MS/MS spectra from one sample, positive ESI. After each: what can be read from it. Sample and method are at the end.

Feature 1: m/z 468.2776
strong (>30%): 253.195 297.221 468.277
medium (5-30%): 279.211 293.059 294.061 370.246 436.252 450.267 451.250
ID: Best ion formula, uncertain: C25H42NO5S+. Confidence 0.88. RT = 785 s.
Annotated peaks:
468.277: C25H42NO5S+ (precursor)
451.250: C25H39O5S+
450.267: C25H40NO4S+
436.252: C24H38NO4S+
297.221: C21H29O+
253.195: C19H25+

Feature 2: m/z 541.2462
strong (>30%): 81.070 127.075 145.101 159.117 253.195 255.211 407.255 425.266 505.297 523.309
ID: Small ions: 159.117 C12H15+, 145.101 C11H13+, 127.075 C7H11O2+, 81.070 C6H9+. RT = 787 s

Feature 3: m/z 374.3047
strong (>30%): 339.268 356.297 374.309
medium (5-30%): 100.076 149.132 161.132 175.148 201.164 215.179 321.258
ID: Best ion formula, uncertain: C24H40NO2+. Confidence 0.70. RT = 789 s.
Annotated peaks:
374.309: C24H40NO2+ (precursor)
339.268: C24H35O+
321.258: C24H33+
215.179: C16H23+
201.164: C15H21+
175.148: C13H19+
161.132: C12H17+
149.132: C11H17+
100.076: C5H10NO+
Chance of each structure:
CC(CCC(N)=O)C1CCC2C3CC=C4CC(O)CCC4(C)C3CCC12C as [M+H]+ 18%
CC(CCC(N)=O)C1CCC2C3C(O)CC4CC(O)CCC4(C)C3CCC12C as [M+H-H2O]+ 5%
CC(CCC(N)=O)C1CCC2C3CC(O)C4CC(O)CCC4(C)C3CCC12C as [M+H-H2O]+ (in silico) 4%
none of these 73%

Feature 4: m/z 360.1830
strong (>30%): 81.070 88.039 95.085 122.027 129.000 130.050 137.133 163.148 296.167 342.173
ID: Formula candidates: C17H30NO5S+ (100% of fragment height). The first would be C17H29NO5S as [M+H]+. If C17H30NO5S+: fragments: 342.173 C17H28NO4S+, 296.167 C16H26NO2S+, 163.148 C12H19+, 137.133 C10H17+, 130.050 C5H8NO3+, 129.000 C5H5O2S+, 122.027 C3H8NO2S+, 95.085 C7H11+, 88.039 C3H6NO2+, 81.070 C6H9+. Neutral losses: H2O to 342.173, CH2O2 + H2O to 296.167. RT = 783 s

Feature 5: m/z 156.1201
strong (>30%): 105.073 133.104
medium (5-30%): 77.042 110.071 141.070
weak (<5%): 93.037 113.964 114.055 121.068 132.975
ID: Unassigned. RT = 789 s

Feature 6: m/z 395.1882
strong (>30%): 161.132 279.210 297.221 315.232 395.189
medium (5-30%): 135.117 147.117 159.117 187.112 227.179
ID: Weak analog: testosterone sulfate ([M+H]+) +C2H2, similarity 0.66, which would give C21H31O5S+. Formula candidates: C21H31O5S+ (87% of fragment height). The first would be C21H30O5S as [M+H]+. If C21H31O5S+: peaks explained: 315.232 C21H31O2+, 297.221 C21H29O+, 227.179 C17H23+, 187.112 C13H15O+, 161.132 C12H17+, 159.117 C12H15+, 147.117 C11H15+, 135.117 C10H15+. Neutral losses: SO3 to 315.232. RT = 786 s

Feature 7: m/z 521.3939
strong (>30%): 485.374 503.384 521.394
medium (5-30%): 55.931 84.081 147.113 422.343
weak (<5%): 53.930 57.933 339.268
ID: [M+H]+ of C30H52N2O5; probably CC(CCC(=O)NCCCCC(N)C(=O)O)C1CCC2C3CCC4CC(O)CCC4(C)C3CC(O)C12C or a near isomer. Class: Steroids and steroid derivatives. Confidence 0.85. RT = 780 s.
Annotated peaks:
521.394: C30H53N2O5+ (precursor)
503.384: C30H51N2O4+
485.374: C30H49N2O3+
422.343: C29H44NO+
147.113: C6H15N2O2+
84.081: C5H10N+
Chance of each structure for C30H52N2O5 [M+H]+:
Lys-CDCA, CC(CCC(=O)NC(CCCCN)C(=O)O)C1CCC2C3C(O)CC4CC(O)CCC4(C)C3CCC12C 5%
CC(CCC(=O)NCCCCC(N)C(=O)O)C1CCC2C3C(O)CC4CC(O)CCC4(C)C3CCC12C (in silico) 4%
CC(CCC(=O)NCCCCC(N)C(=O)O)C1CCC2C3CCC4CC(O)CCC4(C)C3CC(O)C12C 4%
CC(CCC(=O)NCCCCC(N)C(=O)O)C1CCC2C3CC(O)C4CC(O)CCC4(C)C3CCC12C (in silico) 4%
none of these 83%

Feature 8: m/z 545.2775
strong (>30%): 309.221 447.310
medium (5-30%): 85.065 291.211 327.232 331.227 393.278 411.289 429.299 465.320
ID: Best ion formula, uncertain: C27H45O9S+. Confidence 0.80. RT = 782 s.
Annotated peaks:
465.320: C27H45O6+
447.310: C27H43O5+
331.227: C21H31O3+
327.232: C22H31O2+
291.211: C22H27+
85.065: C5H9O+

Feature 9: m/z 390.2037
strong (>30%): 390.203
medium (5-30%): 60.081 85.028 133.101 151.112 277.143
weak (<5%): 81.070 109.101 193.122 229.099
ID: Formula candidates: C18H33NO6P+ (97% of fragment height). Small ions: 151.112 C10H15O+, 133.101 C10H13+, 109.101 C8H13+, 85.028 C4H5O2+, 81.070 C6H9+, 60.081 C3H10N+. RT = 787 s

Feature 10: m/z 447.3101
strong (>30%): 85.065 159.117 253.195 291.210 309.221 393.278 411.290 429.299 447.315
medium (5-30%): 255.211
ID: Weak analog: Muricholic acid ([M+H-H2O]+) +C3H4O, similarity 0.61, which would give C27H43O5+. Formula candidates: C27H43O5+ (87% of fragment height). If C27H43O5+: assigned ions: 429.299 C27H41O4+, 411.290 C27H39O3+, 393.278 C27H37O2+, 255.211 C19H27+, 253.195 C19H25+, 159.117 C12H15+, 85.065 C5H9O+. Neutral losses: H2O to 429.299, 2 H2O to 411.290, 3 H2O to 393.278. RT = 785 s

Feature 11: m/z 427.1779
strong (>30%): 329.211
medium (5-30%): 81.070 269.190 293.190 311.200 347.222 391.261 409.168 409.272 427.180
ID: C21H31O7S+; most likely C21H30O7S as [M+H]+. No structure assigned. Class: Steroids and steroid derivatives. Confidence 0.83. RT = 783 s.
Annotated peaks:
427.180: C21H31O7S+ (precursor)
409.168: C21H29O6S+
347.222: C21H31O4+
329.211: C21H29O3+
269.190: C19H25O+
81.070: C6H9+

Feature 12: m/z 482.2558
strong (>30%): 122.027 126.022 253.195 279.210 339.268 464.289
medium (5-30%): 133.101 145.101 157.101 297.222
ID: Small ions: 157.101 C12H13+, 145.101 C11H13+, 133.101 C10H13+. RT = 786 s

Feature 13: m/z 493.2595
strong (>30%): 81.070 95.085 133.101 145.101 253.195 351.162 377.284 395.253 395.295 413.306
ID: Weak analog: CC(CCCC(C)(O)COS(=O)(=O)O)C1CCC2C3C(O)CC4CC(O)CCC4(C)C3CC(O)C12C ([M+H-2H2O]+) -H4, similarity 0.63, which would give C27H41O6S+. Formula candidates: C27H41O6S+ (84% of fragment height). Small ions: 145.101 C11H13+, 133.101 C10H13+, 95.085 C7H11+, 81.070 C6H9+. RT = 785 s

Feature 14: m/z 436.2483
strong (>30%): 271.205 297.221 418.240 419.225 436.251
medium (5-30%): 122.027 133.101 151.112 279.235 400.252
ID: Small ions: 151.112 C10H15O+, 133.101 C10H13+. RT = 784 s

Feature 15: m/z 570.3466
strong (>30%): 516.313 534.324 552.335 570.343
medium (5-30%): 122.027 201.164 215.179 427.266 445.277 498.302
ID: Formula candidates: C30H52NO7S+ (97% of fragment height). The first would be C30H51NO7S as [M+H]+. If C30H52NO7S+: fragments: 552.335 C30H50NO6S+, 534.324 C30H48NO5S+, 516.313 C30H46NO4S+, 498.302 C30H44NO3S+, 445.277 C27H41O3S+, 427.266 C27H39O2S+, 215.179 C16H23+, 201.164 C15H21+, 122.027 C3H8NO2S+. Neutral losses: 2 H2O to 534.324. RT = 784 s

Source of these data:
Sample origin: Homo sapiens
Preparation in this study: UHPLC-MS/MS on Vanquish with Q-Exactive Orbitrap, positive polarity, data-dependent MS2 with different intensity/exclusion settings (IE0, IE1, IE2); pooled reference materials.
Sample: material: meconium; method: LC-MS/MS positive, data-dependent MS2 setting IE0
Data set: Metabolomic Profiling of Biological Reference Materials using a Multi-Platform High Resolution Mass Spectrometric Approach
